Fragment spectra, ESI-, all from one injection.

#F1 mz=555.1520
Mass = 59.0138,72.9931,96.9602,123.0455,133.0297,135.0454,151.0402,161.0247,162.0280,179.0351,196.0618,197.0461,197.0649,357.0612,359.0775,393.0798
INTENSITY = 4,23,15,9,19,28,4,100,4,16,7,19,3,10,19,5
label = -,C2HO3-,-,C7H7O2-,C8H5O2-,C8H7O2-,-,C9H5O3-,-,C9H7O4-,-,C9H9O5-,-,C18H13O8-,C18H15O8-,-
ID: C28H27O12-; most likely C28H28O12 as [M-H]-. No structure assigned. Estimated probability 0.86. Energy setting: 27.5.

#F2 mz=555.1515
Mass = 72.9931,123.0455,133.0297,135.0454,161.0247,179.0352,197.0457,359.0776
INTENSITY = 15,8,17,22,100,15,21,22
label = C2HO3-,C7H7O2-,C8H5O2-,C8H7O2-,C9H5O3-,C9H7O4-,C9H9O5-,C18H15O8-
ID: C28H27O12-; most likely C28H28O12 as [M-H]-. No structure assigned. Estimated probability 0.86. Energy setting: 27.5.

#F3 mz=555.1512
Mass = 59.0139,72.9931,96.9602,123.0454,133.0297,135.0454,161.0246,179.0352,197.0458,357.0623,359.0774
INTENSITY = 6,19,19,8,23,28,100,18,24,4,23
label = C2H3O2-,C2HO3-,-,C7H7O2-,C8H5O2-,C8H7O2-,C9H5O3-,C9H7O4-,C9H9O5-,-,C18H15O8-
ID: C28H27O12-; most likely C28H28O12 as [M-H]-. No structure assigned. Estimated probability 0.86. Energy setting: 27.5.

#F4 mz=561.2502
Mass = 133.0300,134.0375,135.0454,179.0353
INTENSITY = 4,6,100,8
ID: Tentative formulas, best first: C33H37O8- (90% of fragment height); C34H33N4O4- (94% of fragment height). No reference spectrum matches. Energy setting: 27.5.

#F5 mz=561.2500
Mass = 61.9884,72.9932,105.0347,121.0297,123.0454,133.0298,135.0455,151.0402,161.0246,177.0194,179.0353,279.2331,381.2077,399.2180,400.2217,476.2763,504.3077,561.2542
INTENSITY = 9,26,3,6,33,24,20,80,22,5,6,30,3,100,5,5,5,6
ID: Low-mass fragments fit 123.0454 C7H7O2-, 72.9932 C2HO3-. No formula scored well. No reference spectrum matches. Energy setting: 27.5.

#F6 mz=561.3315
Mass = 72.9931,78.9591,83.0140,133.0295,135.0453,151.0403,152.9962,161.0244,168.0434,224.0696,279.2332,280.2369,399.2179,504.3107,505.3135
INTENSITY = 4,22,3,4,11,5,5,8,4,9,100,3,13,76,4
label = -,O3P-,-,C8H5O2-,C8H7O2-,C8H7O3-,C3H6O5P-,C9H5O3-,-,C7H15NO5P-,C18H31O2-,-,C24H31O5-,C25H47NO7P-,-
ID: Tentative composition C27H50N2O8P-. Estimated probability 0.50. Energy setting: 27.5.
Candidates for C27H51N2O8P [M-H]-, with the chance of each: CCCCCC=CCC=CCCCCCCCC(=O)OCC(COP(=O)(O)OCCN(C)C)OC(=O)NC (in silico): 0.13; something else: 0.87

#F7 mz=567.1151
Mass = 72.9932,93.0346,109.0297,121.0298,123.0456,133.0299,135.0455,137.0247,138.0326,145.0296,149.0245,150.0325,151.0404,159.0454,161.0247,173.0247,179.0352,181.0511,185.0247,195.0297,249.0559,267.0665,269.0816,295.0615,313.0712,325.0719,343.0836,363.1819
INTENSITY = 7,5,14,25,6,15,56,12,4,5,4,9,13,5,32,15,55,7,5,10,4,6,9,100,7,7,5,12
label = C2HO3-,C6H5O-,C6H5O2-,C7H5O2-,C7H7O2-,C8H5O2-,C8H7O2-,C7H5O3-,-,C9H5O2-,C8H5O3-,-,C8H7O3-,C10H7O2-,C9H5O3-,-,C9H7O4-,C9H9O4-,-,C9H7O5-,C16H9O3-,C16H11O4-,C16H13O4-,C17H11O5-,C17H13O6-,C18H13O6-,C18H15O7-,-
ID: Tentative composition C28H23O13-. Estimated probability 0.85. Energy setting: 27.5.

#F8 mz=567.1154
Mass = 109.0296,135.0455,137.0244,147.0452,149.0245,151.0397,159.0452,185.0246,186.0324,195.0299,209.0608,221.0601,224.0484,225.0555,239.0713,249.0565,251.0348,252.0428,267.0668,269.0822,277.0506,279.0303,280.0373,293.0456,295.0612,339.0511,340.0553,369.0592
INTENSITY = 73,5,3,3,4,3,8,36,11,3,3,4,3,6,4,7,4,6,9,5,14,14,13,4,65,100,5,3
label = C6H5O2-,C8H7O2-,-,-,C8H5O3-,-,C10H7O2-,-,C11H6O3-•,-,-,-,-,C14H9O3-,C15H11O3-,C16H9O3-,-,-,C16H11O4-,C16H13O4-,C17H9O4-,-,-,C17H9O5-,C17H11O5-,C18H11O7-,-,-
ID: Tentative composition C28H23O13-. Estimated probability 0.61. Energy setting: 27.5.

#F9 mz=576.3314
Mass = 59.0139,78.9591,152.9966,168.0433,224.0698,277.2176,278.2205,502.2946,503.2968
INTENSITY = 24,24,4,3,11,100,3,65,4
label = C2H3O2-,O3P-,C3H6O5P-,-,C7H15NO5P-,C18H29O2-,-,C25H45NO7P-,-
ID: C28H51NO9P-; most likely C26H48NO7P as [M+CH3COO]-. No structure assigned. Likely class: Glycerophospholipids. Estimated probability 0.85. Energy setting: 27.5.

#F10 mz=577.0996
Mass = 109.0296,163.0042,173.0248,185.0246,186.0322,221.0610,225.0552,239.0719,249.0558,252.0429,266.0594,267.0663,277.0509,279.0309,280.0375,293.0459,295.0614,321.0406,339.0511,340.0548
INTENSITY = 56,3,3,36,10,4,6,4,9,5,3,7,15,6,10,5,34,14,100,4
label = C6H5O2-,-,-,-,C11H6O3-•,-,C14H9O3-,-,C16H9O3-,-,-,C16H11O4-,C17H9O4-,-,-,C17H9O5-,C17H11O5-,-,C18H11O7-,-
ID: Tentative composition C29H21O13-. Estimated probability 0.60. Energy setting: 27.5.

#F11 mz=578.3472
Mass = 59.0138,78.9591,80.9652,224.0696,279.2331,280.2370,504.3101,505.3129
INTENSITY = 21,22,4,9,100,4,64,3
label = C2H3O2-,O3P-,-,C7H15NO5P-,C18H31O2-,-,C25H47NO7P-,-
ID: A weak lead: LPC 18:2, C26H50NO7P, [M+CH3COO]-. Estimated probability 0.50. Energy setting: 27.5.

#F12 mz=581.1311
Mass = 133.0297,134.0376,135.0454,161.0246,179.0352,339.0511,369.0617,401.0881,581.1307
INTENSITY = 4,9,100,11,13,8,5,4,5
label = -,-,C8H7O2-,C9H5O3-,C9H7O4-,C18H11O7-,C19H13O8-,-,C29H25O13- precursor
ID: Tentative composition C29H25O13-. Estimated probability 0.73. Energy setting: 27.5.

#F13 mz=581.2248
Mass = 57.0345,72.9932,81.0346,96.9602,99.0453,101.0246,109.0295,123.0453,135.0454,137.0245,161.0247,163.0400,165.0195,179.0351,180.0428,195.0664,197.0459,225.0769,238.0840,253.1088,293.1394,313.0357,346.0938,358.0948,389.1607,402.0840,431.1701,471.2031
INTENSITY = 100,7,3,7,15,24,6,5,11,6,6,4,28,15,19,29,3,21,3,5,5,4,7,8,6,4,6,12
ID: Low-mass fragments fit 123.0453 C7H7O2-, 109.0295 C6H5O2-, 101.0246 C4H5O3-, 99.0453 C5H7O2-, 72.9932 C2HO3-, 57.0345 C3H5O-. Tentative formulas, best first: C29H33N4O9- (96% of fragment height). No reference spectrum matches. Energy setting: 27.5.

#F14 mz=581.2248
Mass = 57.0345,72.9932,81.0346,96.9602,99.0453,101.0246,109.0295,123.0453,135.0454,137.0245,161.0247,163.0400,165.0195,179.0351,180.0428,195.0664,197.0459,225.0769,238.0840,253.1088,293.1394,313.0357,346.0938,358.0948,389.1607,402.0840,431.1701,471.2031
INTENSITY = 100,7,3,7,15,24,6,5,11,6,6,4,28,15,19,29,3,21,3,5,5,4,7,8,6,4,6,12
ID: Low-mass fragments fit 123.0453 C7H7O2-, 109.0295 C6H5O2-, 101.0246 C4H5O3-, 99.0453 C5H7O2-, 72.9932 C2HO3-, 57.0345 C3H5O-. Tentative formulas, best first: C29H33N4O9- (96% of fragment height). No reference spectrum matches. Energy setting: 27.5.

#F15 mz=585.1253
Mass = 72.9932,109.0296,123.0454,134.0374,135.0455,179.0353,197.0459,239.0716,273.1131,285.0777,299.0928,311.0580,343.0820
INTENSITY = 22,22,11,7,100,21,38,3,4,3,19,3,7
label = C2HO3-,C6H5O2-,C7H7O2-,-,C8H7O2-,C9H7O4-,C9H9O5-,-,-,-,C17H15O5-,-,C18H15O7-
ID: Tentatively COC(=O)C(Cc1ccc(O)c(O)c1)OC(=O)C=CC1=CC(C(=O)O)C(c2ccc(O)c(O)c2)C(C(=O)O)C1C(=O)O or a related isomer (C28H26O14, [M-H]-). Likely class: Carboxylic acids and derivatives. Estimated probability 0.50. Energy setting: 27.5.

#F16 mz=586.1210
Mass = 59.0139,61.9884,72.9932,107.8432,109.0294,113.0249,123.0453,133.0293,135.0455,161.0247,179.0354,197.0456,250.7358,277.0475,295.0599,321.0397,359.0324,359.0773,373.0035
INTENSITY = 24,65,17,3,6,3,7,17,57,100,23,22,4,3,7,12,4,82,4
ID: Low-mass fragments fit 123.0453 C7H7O2-, 109.0294 C6H5O2-, 72.9932 C2HO3-, 59.0139 C2H3O2-. No formula scored well. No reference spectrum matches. Energy setting: 27.5.

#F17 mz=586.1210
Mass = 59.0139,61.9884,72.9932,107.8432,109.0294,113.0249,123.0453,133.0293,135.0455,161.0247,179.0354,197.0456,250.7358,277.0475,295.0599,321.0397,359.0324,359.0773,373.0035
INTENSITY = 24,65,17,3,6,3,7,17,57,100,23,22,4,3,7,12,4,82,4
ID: Low-mass fragments fit 123.0453 C7H7O2-, 109.0294 C6H5O2-, 72.9932 C2HO3-, 59.0139 C2H3O2-. No formula scored well. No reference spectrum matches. Energy setting: 27.5.

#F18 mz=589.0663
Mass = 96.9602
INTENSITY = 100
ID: Reads as inorganic or metal-containing ion. Estimated probability 0.80. Energy setting: 27.5.

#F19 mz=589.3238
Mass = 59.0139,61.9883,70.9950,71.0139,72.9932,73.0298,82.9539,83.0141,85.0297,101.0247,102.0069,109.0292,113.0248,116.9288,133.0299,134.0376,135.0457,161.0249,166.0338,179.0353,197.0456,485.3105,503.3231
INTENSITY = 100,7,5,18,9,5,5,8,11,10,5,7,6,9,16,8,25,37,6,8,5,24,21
label = C2H3O2-,-,-,C3H3O2-,C2HO3-,C3H5O2-,-,C4H3O2-,C4H5O2-,C4H5O3-,-,C6H5O2-,C5H5O3-,-,C8H5O2-,-,C8H7O2-,C9H5O3-,-,C9H7O4-,C9H9O5-,-,C26H47O9-
ID: C29H49O12-; most likely C29H50O12 as [M-H]-. No structure assigned. Estimated probability 0.80. Energy setting: 27.5.
